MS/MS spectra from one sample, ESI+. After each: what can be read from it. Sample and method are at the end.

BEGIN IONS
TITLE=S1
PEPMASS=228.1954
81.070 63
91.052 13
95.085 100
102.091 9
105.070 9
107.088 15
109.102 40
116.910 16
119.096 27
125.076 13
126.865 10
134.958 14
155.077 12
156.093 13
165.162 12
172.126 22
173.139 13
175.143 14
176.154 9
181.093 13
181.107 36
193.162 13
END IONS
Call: Ion formula C13H26NO2+; adduct and structure open. Much of the strong signal is not assigned to this ion. Eluted at 12.1 min.

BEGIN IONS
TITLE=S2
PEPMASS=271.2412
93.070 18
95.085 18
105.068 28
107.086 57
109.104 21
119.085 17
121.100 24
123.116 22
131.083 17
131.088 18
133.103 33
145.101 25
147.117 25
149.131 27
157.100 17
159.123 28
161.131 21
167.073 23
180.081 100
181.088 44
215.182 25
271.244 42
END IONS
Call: Ion formula C20H31+; adduct and structure open. This scan alone may not settle the call. Much of the strong signal is not assigned to this ion. Eluted at 12.1 min.

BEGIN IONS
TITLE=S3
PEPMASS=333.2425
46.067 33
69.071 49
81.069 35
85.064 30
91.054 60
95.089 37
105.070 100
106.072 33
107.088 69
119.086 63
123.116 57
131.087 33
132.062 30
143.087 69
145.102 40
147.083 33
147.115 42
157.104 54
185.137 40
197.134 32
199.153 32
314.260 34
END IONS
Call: Ion formula probably C21H33O3+. Much of the strong signal is not assigned to this ion. Eluted at 12.1 min.

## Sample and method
Organism: Dictyotales
Instrument: UHPLC-ESI-MS qTof
Preparation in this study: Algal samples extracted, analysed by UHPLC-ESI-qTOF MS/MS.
Study design: Metabolomic profiles of a worldwide collection of brown algae of the order Dictyotales were acquired to link chemistry to phylogeny and environment. Runs are individual algal specimens plus methanol blanks.
Dataset: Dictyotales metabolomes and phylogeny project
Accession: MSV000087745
